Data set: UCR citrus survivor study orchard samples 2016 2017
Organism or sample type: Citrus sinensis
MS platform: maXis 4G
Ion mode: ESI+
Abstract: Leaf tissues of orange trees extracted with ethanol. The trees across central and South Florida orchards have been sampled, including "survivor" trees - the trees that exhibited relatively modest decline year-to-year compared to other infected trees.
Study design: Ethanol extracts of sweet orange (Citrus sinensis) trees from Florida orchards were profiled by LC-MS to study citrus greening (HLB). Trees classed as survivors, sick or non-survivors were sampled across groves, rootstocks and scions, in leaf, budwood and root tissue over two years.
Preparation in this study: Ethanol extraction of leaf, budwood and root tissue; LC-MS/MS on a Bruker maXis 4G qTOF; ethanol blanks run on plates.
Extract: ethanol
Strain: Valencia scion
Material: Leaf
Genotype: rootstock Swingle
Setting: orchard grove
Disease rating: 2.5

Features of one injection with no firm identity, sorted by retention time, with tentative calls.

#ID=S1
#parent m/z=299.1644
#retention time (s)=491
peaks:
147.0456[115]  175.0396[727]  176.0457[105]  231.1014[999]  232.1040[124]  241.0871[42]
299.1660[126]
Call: Ion C19H23O3+, likely [M+H]+ of C19H22O3; structure open. This scan alone may not settle the call. Estimated probability 0.77.
Peak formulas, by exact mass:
m/z 299.1660 precursor
m/z 241.0871 C15H13O3+ loss of C4H10
m/z 231.1014 C14H15O3+ loss of C5H8
m/z 175.0396 C10H7O3+
Ranked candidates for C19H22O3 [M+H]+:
26% 8-(3',3'-dimethylallyl)-7-(3',3'-dimethylallyloxy)coumarin, CC(C)=CCOc1ccc2ccc(=O)oc2c1CC=C(C)C
4% 3-[(2E)-3,7-dimethylocta-2,6-dienyl]-4-hydroxychromen-2-one, CC(C)=CCCC(C)=CCc1c(O)c2ccccc2oc1=O
3% 7-(3-methylbut-2-enoxy)-6-(3-methylbut-2-enyl)chromen-2-one, CC(C)=CCOc1cc2oc(=O)ccc2cc1CC=C(C)C
67% something else

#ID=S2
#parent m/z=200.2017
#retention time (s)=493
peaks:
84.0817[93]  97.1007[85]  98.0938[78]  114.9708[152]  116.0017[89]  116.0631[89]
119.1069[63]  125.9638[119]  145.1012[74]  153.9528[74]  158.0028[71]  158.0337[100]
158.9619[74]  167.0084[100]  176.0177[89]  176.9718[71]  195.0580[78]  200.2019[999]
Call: Best ion formula, uncertain: C12H26NO+. This scan alone may not settle the call.

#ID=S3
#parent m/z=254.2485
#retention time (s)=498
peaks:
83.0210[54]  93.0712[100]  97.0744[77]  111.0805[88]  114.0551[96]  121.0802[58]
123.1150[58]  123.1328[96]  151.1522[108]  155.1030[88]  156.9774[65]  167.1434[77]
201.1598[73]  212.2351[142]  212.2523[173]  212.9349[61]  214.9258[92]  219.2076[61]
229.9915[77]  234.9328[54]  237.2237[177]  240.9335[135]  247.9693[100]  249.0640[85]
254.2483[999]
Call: The ion is C16H32NO+. This scan alone may not settle the call.

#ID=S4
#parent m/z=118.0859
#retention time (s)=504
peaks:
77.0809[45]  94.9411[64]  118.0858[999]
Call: Best ion formula, uncertain: C5H12NO2+. This scan alone may not settle the call.

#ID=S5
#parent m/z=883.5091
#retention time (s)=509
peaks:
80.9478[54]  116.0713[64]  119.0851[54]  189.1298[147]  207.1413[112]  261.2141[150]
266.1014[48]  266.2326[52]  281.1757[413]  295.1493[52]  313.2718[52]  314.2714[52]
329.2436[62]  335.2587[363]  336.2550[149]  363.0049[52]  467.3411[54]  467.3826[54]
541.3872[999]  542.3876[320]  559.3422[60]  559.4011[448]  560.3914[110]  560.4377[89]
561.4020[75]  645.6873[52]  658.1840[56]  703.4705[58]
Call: Best ion formula, uncertain: C46H75O16+. This scan alone may not settle the call.

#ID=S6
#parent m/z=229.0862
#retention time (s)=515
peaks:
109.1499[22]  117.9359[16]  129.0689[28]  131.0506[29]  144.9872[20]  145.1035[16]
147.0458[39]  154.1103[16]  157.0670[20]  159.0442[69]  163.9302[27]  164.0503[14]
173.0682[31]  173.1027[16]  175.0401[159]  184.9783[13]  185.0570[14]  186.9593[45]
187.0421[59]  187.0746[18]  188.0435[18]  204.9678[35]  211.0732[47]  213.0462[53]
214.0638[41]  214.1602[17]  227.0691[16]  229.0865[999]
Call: The ion is C14H13O3+.

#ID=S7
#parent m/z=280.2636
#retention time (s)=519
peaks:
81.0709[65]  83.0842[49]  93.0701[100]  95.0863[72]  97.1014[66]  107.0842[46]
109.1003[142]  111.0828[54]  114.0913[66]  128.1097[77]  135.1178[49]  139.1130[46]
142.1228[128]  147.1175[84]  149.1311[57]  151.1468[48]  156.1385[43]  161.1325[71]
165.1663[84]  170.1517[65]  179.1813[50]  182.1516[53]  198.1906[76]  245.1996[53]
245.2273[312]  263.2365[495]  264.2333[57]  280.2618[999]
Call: Neutral losses: NH3 to 263.2365, H2O + NH3 to 245.2273. Candidate ion formulas, none certain: C18H34NO+, score 0.89. The first would be C18H33NO as [M+H]+. Under C18H34NO+: assigned ions: 264.2333 C17H30NO+, 263.2365 C18H31O+, 245.2273 C18H29+, 156.1385 C9H18NO+, 147.1175 C11H15+, 142.1228 C8H16NO+, 139.1130 C9H15O+, 135.1178 C10H15+, 114.0913 C6H12NO+, 97.1014 C7H13+, 95.0863 C7H11+, 93.0701 C7H9+, 81.0709 C6H9+.

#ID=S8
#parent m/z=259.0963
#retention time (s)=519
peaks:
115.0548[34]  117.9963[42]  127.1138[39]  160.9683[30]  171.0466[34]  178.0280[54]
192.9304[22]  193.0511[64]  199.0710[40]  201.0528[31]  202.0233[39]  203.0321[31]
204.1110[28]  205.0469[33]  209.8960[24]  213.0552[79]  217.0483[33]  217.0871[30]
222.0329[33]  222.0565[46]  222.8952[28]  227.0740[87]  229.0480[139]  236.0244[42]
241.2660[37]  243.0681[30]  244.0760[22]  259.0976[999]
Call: The ion is C15H15O4+.

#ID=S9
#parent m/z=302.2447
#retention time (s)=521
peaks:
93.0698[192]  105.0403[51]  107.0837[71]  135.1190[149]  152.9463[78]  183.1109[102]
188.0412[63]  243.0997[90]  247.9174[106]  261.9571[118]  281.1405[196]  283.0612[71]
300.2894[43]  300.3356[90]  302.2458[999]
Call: The ion is C18H33NNaO+. This ion alone may not settle the call.

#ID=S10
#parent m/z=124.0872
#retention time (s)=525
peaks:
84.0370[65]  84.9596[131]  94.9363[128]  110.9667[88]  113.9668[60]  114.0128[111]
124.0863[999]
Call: Best ion formula, uncertain: C6H10N3+.

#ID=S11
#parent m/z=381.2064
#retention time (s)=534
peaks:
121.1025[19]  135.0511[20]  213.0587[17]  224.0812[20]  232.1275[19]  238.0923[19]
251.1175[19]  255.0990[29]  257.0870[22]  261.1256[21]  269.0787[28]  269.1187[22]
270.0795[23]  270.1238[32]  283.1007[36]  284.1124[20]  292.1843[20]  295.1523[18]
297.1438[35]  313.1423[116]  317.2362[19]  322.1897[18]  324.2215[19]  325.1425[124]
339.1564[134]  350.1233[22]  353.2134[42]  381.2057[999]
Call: The ion is C24H29O4+.

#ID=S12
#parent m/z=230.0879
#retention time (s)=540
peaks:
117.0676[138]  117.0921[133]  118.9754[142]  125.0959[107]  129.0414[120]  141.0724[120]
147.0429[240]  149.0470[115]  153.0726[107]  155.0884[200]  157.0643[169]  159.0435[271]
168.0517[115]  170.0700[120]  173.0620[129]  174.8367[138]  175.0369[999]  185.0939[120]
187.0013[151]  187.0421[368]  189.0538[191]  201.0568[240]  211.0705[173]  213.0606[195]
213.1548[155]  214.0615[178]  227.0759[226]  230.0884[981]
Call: Neutral losses: NH3 to 213.0606.

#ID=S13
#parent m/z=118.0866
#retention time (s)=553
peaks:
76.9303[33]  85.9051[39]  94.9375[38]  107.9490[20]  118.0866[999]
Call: Best ion formula, uncertain: C5H12NO2+. This scan alone may not settle the call.

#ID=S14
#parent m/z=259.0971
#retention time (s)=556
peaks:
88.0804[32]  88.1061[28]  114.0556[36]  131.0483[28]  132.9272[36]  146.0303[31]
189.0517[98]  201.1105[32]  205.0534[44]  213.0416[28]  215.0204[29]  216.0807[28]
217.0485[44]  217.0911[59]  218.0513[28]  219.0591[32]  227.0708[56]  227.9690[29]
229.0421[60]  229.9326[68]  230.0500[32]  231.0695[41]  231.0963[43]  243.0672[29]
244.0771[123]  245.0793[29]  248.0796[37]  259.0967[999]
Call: The ion is C15H15O4+. This scan alone may not settle the call.

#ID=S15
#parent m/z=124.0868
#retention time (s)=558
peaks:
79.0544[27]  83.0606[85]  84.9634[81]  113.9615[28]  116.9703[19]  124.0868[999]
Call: The ion is C6H10N3+.

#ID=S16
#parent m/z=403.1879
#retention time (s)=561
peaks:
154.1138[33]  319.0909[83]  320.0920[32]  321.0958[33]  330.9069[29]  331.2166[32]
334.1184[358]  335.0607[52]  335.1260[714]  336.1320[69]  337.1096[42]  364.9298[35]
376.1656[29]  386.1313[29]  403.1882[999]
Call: Ion C24H28NaO4+, likely [M+Na]+ of C24H28O4; structure open. Class: Coumarins and derivatives. This ion alone may not settle the call. Estimated probability 0.81.
Peak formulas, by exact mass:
m/z 403.1882 precursor
m/z 335.1260 C19H20NaO4+ loss of C5H8
m/z 334.1184 C19H19NaO4+•

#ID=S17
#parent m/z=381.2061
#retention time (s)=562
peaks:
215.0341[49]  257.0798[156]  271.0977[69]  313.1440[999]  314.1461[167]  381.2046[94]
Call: Best ion formula, uncertain: C24H29O4+. This scan alone may not settle the call. Estimated probability 0.78.
Peak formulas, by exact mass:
m/z 381.2046 precursor
m/z 313.1440 C19H21O4+ loss of C5H8
m/z 271.0977 C16H15O4+
m/z 215.0341 C12H7O4+

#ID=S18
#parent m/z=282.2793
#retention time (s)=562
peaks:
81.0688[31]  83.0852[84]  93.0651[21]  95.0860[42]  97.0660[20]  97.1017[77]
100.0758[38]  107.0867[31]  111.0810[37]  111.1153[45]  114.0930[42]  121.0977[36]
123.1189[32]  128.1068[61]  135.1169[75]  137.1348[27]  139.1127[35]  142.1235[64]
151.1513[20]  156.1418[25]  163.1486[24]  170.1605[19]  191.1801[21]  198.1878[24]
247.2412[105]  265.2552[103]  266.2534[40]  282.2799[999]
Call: The ion is C18H36NO+.

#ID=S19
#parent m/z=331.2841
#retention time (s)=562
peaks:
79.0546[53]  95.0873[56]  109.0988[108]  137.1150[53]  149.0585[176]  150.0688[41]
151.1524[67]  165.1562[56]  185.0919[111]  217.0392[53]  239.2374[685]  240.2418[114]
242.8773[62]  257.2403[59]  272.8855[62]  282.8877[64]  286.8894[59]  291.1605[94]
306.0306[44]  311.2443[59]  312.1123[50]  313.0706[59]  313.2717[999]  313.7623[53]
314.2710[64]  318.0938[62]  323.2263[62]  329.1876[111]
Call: The ion is C19H39O4+.
